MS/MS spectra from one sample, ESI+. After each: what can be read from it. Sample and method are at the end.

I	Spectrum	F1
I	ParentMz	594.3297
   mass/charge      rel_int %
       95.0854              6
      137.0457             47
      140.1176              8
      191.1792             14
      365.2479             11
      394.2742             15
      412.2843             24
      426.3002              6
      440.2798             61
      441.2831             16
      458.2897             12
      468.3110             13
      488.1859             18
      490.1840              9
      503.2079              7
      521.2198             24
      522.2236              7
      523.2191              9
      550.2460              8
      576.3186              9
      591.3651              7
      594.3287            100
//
Precursor loses H2O to 576.3186. Low-mass fragments fit 140.1176 C7H14N3+, 95.0854 C7H11+. Observed at 7.8 min.

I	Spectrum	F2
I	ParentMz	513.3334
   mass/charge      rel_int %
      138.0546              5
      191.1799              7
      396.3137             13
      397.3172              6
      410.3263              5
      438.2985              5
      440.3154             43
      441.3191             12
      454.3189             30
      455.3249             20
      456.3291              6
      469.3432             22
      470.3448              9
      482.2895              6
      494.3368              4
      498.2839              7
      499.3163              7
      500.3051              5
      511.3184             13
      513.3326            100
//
Ion formula probably C30H50KO4+. This ion alone may not settle the call. Observed at 7.8 min.

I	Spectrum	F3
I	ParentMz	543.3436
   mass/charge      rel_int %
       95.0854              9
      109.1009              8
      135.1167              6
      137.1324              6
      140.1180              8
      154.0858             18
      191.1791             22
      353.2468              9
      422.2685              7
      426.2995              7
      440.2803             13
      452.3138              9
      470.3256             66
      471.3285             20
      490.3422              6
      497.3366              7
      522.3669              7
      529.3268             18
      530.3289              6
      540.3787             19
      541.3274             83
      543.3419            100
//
Low-mass fragments fit 137.1324 C10H17+, 135.1167 C10H15+, 109.1009 C8H13+, 95.0854 C7H11+. Observed at 7.8 min.

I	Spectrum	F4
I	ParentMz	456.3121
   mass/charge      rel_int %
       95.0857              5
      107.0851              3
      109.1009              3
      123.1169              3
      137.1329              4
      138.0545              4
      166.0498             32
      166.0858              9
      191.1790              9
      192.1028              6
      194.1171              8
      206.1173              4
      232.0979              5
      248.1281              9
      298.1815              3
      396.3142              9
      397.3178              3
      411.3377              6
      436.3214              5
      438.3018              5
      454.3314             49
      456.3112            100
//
Ion formula probably C28H42NO4+. A better scan would help confirm this. Observed at 7.8 min.

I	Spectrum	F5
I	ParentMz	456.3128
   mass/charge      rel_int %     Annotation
       95.0855              6       C7H11+
      109.1015              5       C8H13+
      121.1006              4       C9H13+
      123.1169              4       C9H15+
      137.1322              4      C10H17+
      166.0494             30     C8H8NO3+
      166.0858             14    C9H12NO2+
      180.1017              5   C10H14NO2+
      191.1797             12
      192.1022             10   C11H14NO2+
      194.1169             12   C11H16NO2+
      206.1174              6   C12H16NO2+
      220.1331              4   C13H18NO2+
      230.1171              4   C14H16NO2+
      232.0967              5   C13H14NO3+
      234.1473              5   C14H20NO2+
      248.1277             16   C14H18NO3+
      396.3123              6
      436.3197              7
      438.3015              5 C28H40NO3+ loss of H2O
      454.3310             82
      456.3104            100    precursor
//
Ion formula probably C28H42NO4+. A better scan would help confirm this. Estimated probability 0.85. Observed at 7.8 min.

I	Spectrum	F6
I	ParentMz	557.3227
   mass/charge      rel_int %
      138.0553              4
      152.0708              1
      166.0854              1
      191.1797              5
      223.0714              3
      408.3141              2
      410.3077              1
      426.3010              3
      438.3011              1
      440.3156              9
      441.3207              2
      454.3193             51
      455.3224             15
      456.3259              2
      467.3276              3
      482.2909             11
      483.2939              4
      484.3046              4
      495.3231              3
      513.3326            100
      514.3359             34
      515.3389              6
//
Precursor loses CO2 to 513.3326, C2H5NO2 to 482.2909. Observed at 7.8 min.

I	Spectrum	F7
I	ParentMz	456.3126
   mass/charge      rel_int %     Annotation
       95.0857              6       C7H11+
      109.1009              5       C8H13+
      121.1005              4       C9H13+
      135.1166              5      C10H15+
      138.0549              4     C7H8NO2+
      166.0498             32     C8H8NO3+
      166.0864             10    C9H12NO2+
      191.1790             10
      192.1016             11   C11H14NO2+
      194.1176             10   C11H16NO2+
      206.1174              4   C12H16NO2+
      208.0964              4   C11H14NO3+
      220.1333              4   C13H18NO2+
      232.0963              5   C13H14NO3+
      248.1281             14   C14H18NO3+
      396.3137              7
      410.3060              4 C27H40NO2+ loss of CH2O2
      411.3370              5
      436.3219              4
      438.2997              4 C28H40NO3+ loss of H2O
      454.3306             70
      456.3106            100    precursor
//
Ion formula probably C28H42NO4+. A better scan would help confirm this. Estimated probability 0.84. Observed at 7.8 min.

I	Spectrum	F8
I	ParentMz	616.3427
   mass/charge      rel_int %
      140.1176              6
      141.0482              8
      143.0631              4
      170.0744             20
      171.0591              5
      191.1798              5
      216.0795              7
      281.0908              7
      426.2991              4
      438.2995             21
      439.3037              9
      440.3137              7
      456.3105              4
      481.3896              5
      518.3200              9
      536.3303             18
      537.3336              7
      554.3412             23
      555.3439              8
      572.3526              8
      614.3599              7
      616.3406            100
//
Precursor loses CO2 to 572.3526. Low-mass fragments fit 140.1176 C7H14N3+. Observed at 7.8 min.

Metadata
Species: Hyrtios (sponge)
Preparation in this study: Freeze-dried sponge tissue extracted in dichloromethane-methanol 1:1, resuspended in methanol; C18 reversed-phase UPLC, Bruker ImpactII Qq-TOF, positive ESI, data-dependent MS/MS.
Run details: material: frozen sponge tissue; method: C18 reversed phase, positive ESI, Bruker ImpactII Qq-TOF; extract: dichloromethane-methanol (1:1); setting: Solomon Islands
Dataset: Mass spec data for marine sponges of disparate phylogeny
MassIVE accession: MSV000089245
